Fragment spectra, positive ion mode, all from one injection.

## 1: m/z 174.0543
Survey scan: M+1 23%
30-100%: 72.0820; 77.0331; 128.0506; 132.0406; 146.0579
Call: Ion formula C10H8NO2+; adduct and structure open. RT 224 s.

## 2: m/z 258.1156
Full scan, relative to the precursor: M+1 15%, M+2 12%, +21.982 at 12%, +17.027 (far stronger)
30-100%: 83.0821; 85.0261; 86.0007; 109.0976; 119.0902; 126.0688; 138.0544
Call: Ion formula probably C12H20NO3S+. Another ion of the same compound would help confirm this. Some main peaks are unassigned, so the spectrum may be mixed. RT 226 s.

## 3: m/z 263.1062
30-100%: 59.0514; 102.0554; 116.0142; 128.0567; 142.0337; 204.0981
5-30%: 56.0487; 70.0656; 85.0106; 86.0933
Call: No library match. No confident formula. Fragments with one fitting formula: 102.0554 C4H8NO2+, 70.0656 C4H8N+, 56.0487 C3H6N+. Often a marker: 70.0656 (proline immonium); isomers are possible. RT 226 s.

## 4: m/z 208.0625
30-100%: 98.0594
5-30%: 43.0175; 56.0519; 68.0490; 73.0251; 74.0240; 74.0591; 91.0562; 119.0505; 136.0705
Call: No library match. No confident formula. Fragments with one fitting formula: 74.0591 C3H8NO+, 74.0240 C2H4NO2+, 68.0490 C4H6N+. The spectrum may be mixed. RT 226 s.

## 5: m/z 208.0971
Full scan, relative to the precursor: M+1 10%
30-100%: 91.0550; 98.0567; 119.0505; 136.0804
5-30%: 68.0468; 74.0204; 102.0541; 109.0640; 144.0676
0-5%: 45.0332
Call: Ion formula C11H14NO3+; adduct and structure open. RT 228 s.

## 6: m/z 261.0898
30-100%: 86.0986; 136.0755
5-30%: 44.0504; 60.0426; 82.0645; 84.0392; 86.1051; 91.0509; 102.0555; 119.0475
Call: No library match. No confident formula. Fragments with one fitting formula: 102.0555 C4H8NO2+, 44.0504 C2H6N+. RT 228 s.

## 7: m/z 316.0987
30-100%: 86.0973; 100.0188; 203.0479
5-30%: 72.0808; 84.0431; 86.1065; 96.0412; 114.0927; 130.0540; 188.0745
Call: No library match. No confident formula. Fragments with one fitting formula: 86.0973 C5H12N+, 72.0808 C4H10N+. Often a marker: 86.0973 (leucine or isoleucine immonium); isomers are possible. RT 230 s.

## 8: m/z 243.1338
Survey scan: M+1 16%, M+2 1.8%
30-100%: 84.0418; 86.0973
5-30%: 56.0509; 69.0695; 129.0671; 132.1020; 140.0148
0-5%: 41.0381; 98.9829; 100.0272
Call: Ion formula C11H19N2O4+; adduct and structure open. A better scan would help confirm this. RT 231 s.

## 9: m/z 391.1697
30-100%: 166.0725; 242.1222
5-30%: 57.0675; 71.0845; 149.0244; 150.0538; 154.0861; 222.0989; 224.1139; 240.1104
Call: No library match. Candidate ion formulas, none certain: C16H27N2O9+ (86% of fragment height). Fragments with one fitting formula: 71.0845 C5H11+. The spectrum may be mixed. RT 231 s.

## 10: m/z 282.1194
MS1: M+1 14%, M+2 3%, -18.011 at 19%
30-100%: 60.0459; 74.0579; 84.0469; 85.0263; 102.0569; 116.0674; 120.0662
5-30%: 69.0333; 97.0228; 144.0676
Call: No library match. No confident formula. Losses from the precursor: C6H10O5 to 120.0662, C6H12O6 to 102.0569. RT 232 s.

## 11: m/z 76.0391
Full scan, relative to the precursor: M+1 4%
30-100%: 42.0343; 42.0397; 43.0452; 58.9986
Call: Ion formula C2H6NO2+; adduct and structure open. Some main peaks are unassigned, so the spectrum may be mixed. RT 233 s.

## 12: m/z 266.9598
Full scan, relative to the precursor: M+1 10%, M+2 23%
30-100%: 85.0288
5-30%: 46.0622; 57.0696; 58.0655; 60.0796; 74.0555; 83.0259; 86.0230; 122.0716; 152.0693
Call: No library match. No confident formula. Fragments with one fitting formula: 60.0796 C3H10N+, 58.0655 C3H8N+, 57.0696 C4H9+. RT 233 s.

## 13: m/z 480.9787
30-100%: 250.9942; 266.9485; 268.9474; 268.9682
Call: Reads as inorganic or metal-containing ion. RT 235 s.

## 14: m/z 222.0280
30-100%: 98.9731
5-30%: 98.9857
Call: Ion formula probably C5H14KNO4P+. Another ion of the same compound would help confirm this. RT 237 s.

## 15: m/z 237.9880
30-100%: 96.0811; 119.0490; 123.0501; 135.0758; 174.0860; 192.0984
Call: Ion formula probably C9H5NO5P+. Possibly formed in the source. Some main peaks are unassigned, so the spectrum may be mixed. RT 237 s.

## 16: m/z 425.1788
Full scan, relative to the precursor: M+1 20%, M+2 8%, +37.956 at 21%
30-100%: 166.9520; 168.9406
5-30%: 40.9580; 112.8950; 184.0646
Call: Ion formula C17H30KN4O6+; adduct and structure open. Another ion of the same compound would help confirm this. Some main peaks are unassigned, so the spectrum may be mixed. RT 237 s.

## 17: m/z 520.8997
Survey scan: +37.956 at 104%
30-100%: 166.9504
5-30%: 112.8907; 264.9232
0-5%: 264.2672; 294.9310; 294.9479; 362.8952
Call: Reads as inorganic or metal-containing ion. RT 240 s.

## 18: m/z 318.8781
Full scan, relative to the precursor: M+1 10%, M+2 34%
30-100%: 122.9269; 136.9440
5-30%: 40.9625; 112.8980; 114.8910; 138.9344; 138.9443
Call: Reads as inorganic or metal-containing ion. RT 240 s.

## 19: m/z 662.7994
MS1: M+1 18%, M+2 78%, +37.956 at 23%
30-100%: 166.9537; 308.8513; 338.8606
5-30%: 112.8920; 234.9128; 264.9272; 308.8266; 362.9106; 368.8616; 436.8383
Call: Reads as inorganic or metal-containing ion. RT 241 s.

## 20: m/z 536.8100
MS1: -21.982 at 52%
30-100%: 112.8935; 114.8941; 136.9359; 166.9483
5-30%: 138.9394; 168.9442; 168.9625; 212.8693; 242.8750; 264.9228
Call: Reads as inorganic or metal-containing ion. RT 242 s.

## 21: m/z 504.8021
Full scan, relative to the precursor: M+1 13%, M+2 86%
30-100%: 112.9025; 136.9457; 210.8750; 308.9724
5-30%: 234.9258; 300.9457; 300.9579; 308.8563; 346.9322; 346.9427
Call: Reads as inorganic or metal-containing ion. RT 245 s.

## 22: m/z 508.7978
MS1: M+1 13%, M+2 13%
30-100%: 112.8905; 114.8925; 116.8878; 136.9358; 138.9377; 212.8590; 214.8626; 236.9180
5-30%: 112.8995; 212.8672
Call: Reads as inorganic or metal-containing ion. RT 245 s.

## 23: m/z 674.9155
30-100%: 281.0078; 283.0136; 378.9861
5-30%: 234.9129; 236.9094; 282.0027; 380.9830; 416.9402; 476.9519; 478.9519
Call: Reads as inorganic or metal-containing ion. RT 250 s.

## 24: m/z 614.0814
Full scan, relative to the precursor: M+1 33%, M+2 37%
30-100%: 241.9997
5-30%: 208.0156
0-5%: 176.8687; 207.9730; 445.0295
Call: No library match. Candidate ion formulas, none certain: C31H21NO11P+ (84% of fragment height). RT 260 s.

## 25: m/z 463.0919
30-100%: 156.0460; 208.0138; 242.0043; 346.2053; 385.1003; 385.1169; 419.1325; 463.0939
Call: Tentatively Furbucillin, CC(C)CC(OC(=O)c1ccco1)C(=O)NC1C(=O)N2C1SC(C)(C)C2C(=O)O or a related isomer (C19H24N2O7S, [M+K]+). Another ion of the same compound would help confirm this. RT 264 s.

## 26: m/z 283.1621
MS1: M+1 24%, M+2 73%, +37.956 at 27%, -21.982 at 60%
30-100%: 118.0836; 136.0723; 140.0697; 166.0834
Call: Fragments: 166.0834 C7H13NNaO2+, 140.0697 C7H10NO2+, 136.0723 C6H11NNaO+. Ion formula probably C12H24N2NaO4+. RT 265 s.

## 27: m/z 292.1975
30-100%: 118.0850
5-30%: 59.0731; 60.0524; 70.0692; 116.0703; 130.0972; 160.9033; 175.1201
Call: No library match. No confident formula. Fragments with one fitting formula: 118.0850 C5H12NO2+, 116.0703 C5H10NO2+. RT 267 s.

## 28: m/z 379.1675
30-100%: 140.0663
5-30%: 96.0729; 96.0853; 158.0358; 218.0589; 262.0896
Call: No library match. Candidate ion formulas, none certain: C19H27N2O4S+ (79% of fragment height). RT 268 s.

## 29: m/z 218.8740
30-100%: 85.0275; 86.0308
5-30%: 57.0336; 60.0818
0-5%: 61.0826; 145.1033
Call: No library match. No confident formula. RT 271 s.

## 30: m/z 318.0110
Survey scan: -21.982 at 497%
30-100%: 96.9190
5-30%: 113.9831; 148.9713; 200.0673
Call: Reads as inorganic or metal-containing ion. RT 271 s.

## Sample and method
Organism or sample type: Homo sapiens
MS platform: ABI Sciex 6600 TripleTOF
Sample metadata: strain: PLC/PRF/5 (PLC) hepatocellular carcinoma cell line; genotype: circLARP2 knockout; material: Cultured cells; chromatography: HILIC; ACQUITY UPLC BEH Amide (100 x 2.1mm,1.7um)
Dataset: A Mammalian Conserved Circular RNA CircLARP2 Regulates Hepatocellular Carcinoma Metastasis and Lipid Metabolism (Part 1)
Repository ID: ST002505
